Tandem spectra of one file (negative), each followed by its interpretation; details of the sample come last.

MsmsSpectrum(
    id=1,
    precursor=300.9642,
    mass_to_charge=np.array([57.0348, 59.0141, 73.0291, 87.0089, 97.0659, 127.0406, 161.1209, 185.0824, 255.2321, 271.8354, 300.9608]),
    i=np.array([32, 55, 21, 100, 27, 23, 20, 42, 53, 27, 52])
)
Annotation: Low-mass fragments fit 87.0089 C3H3O3-, 59.0141 C2H3O2-, 57.0348 C3H5O-. No confident formula. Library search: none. tR 5.3 min. CE 28.

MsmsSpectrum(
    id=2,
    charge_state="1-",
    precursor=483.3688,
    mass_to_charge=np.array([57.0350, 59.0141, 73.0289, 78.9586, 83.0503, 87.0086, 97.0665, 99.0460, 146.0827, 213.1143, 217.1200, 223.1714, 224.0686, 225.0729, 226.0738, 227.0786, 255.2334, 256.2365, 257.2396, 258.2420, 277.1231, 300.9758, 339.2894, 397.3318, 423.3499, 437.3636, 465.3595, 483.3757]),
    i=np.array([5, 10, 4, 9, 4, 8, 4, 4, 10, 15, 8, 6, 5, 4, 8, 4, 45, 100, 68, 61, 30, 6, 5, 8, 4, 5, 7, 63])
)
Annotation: Low-mass fragments fit 146.0827 C6H12NO3-, 87.0086 C3H3O3-, 59.0141 C2H3O2-. No confident formula. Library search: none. tR 5.3 min. CE 28.

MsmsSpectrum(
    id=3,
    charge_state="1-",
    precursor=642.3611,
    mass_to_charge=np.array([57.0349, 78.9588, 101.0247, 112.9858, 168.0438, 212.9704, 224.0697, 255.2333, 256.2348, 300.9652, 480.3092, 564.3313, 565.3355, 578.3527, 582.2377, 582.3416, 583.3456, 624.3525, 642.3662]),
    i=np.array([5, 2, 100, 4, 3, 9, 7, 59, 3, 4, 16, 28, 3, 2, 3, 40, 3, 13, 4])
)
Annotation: Precursor loses C2H4O2 to 582.3416, C6H10O5 to 480.3092. Peaks explained: 582.3416 C27H53NO10P-, 564.3313 C27H51NO9P-, 255.2333 C16H31O2-, 101.0247 C4H5O3-. Tentatively the lipid PC 20:0;O2 (C28H56NO10P, [M+HCOO]-). tR 5.3 min. CE 28.

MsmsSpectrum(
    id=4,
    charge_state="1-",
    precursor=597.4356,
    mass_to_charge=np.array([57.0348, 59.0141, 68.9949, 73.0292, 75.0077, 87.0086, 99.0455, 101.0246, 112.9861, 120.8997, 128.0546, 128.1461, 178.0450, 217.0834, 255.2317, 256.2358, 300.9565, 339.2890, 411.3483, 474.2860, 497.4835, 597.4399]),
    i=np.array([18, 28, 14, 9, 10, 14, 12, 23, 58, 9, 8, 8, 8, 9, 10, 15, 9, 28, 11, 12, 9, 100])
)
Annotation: Low-mass fragments fit 101.0246 C4H5O3-, 59.0141 C2H3O2-, 57.0348 C3H5O-. No confident formula. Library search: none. tR 5.3 min. CE 28.

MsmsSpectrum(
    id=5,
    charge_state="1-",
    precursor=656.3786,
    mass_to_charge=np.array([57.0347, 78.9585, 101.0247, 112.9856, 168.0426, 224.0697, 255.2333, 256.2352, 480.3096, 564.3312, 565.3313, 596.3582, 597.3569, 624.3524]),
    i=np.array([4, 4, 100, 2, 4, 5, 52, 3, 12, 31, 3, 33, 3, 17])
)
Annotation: Precursor loses CH4O to 624.3524, C2H4O2 to 596.3582. Fragments: 596.3582 C28H55NO10P-, 255.2333 C16H31O2-, 101.0247 C4H5O3-. Tentatively the lipid PC 21:0;O2 (C29H58NO10P, [M+HCOO]-). tR 5.3 min. CE 28.

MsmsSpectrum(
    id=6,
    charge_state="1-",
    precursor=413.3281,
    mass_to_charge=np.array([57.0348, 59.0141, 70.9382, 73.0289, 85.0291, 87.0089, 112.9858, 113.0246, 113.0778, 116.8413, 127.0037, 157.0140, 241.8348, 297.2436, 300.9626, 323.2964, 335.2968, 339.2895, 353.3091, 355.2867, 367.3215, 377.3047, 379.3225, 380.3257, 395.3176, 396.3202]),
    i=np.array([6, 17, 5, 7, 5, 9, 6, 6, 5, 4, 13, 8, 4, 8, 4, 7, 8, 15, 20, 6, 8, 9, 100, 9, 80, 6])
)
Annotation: Precursor loses H2O to 395.3176. Main product ions: 395.3176 C24H43O4-, 59.0141 C2H3O2-. The ion is C24H45O5-. tR 5.3 min. CE 28.

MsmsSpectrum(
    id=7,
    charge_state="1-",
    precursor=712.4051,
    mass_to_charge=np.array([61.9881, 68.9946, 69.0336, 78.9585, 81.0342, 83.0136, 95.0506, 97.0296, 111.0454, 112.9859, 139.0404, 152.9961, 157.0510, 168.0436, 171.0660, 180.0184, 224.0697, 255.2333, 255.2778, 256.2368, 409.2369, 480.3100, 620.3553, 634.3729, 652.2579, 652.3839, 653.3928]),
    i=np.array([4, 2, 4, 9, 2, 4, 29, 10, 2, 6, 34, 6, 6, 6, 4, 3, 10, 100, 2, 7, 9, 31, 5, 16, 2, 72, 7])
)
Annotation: Precursor loses C2H4O2 to 652.3839. Peaks explained: 652.3839 C31H59NO11P-, 480.3100 C23H47NO7P-, 255.2333 C16H31O2-, 139.0404 C7H7O3-. C33H63NO13P-; most likely C32H62NO11P as [M+HCOO]-. No structure assigned. tR 5.3 min. CE 28.

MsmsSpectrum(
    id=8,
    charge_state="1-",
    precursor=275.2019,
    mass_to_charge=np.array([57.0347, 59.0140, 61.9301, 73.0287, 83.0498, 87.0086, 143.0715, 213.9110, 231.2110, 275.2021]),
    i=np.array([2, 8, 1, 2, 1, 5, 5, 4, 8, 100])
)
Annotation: Precursor loses CO2 to 231.2110. The ion is C18H27O2-. This scan alone may not settle the call. tR 5.3 min. CE 28.

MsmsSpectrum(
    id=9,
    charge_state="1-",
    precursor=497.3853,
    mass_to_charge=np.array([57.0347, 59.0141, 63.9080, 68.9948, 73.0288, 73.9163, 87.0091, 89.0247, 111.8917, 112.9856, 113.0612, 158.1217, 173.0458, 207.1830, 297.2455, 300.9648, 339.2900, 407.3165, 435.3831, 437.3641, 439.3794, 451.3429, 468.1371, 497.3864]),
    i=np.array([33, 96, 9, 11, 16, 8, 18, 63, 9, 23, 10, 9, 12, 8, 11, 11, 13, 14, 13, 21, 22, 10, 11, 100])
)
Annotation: Assigned ions: 439.3794 C27H51O4-, 437.3641 C27H49O4-, 89.0247 C3H5O3-, 87.0091 C3H3O3-, 59.0141 C2H3O2-, 57.0347 C3H5O-. Best ion formula, uncertain: C29H53O6-. The spectrum may be mixed. tR 5.3 min. CE 28.

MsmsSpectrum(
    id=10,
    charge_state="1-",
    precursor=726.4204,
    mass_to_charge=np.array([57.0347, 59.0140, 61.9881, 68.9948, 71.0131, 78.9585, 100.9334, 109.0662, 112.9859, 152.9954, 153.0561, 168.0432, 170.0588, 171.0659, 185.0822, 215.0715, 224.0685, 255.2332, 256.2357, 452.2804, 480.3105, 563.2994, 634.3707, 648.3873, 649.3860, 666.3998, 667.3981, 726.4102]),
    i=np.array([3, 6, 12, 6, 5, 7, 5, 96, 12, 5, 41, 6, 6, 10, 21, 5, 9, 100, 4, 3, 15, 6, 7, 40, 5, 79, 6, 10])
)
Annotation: Precursor loses C2H4O2 to 666.3998. Low-mass fragments fit 153.0561 C8H9O3-, 109.0662 C7H9O-, 59.0140 C2H3O2-. No confident formula. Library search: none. tR 5.4 min. CE 28.

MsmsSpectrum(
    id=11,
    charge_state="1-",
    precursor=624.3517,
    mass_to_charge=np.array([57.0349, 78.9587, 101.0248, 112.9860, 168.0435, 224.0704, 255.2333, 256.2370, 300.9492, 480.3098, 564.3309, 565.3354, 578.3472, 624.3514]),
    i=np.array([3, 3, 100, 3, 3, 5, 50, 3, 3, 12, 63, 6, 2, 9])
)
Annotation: Precursor loses C2H4O2 to 564.3309. Tentatively the lipid PC 20:1;O (C28H54NO9P, [M+HCOO]-). tR 5.4 min. CE 28.

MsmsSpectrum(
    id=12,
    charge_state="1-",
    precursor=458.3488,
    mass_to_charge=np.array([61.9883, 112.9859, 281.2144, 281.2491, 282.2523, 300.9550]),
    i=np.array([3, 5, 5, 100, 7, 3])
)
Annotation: Candidate ion formulas, none certain: C25H48NO6-, score 0.72. Top candidate: [M-H]- of C25H49NO6. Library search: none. tR 5.4 min. CE 28.

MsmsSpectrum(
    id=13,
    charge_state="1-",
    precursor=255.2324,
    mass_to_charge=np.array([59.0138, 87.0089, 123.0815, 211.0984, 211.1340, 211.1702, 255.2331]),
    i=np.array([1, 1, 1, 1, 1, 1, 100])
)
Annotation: Peaks explained: 211.1702 C13H23O2-, 123.0815 C8H11O-, 59.0138 C2H3O2-. The ion is C16H31O2-. May be an in-source fragment. tR 5.4 min. CE 28.

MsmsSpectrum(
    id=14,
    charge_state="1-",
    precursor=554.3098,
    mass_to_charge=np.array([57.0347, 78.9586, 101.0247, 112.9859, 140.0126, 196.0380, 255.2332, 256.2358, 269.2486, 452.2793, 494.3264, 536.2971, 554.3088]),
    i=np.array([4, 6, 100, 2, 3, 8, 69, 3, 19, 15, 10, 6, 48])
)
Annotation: Peaks explained: 452.2793 C21H43NO7P-, 269.2486 C17H33O2-, 255.2332 C16H31O2-, 101.0247 C4H5O3-. Tentatively the lipid PE 20:0;O2 (C25H50NO10P, [M-H]-). tR 5.4 min. CE 28.

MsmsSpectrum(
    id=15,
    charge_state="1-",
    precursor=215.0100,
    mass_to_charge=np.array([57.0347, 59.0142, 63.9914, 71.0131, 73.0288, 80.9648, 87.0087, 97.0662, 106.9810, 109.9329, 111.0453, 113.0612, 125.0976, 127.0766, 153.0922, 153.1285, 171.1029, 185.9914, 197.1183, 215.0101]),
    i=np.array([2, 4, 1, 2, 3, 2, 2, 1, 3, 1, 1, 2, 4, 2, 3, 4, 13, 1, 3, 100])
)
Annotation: Low-mass fragments fit 87.0087 C3H3O3-, 59.0142 C2H3O2-, 57.0347 C3H5O-. No confident formula. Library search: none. The spectrum may be mixed. tR 5.4 min. CE 28.

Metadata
Source: Mus musculus
Instrument: Thermo Q Exactive HF hybrid Orbitrap
Run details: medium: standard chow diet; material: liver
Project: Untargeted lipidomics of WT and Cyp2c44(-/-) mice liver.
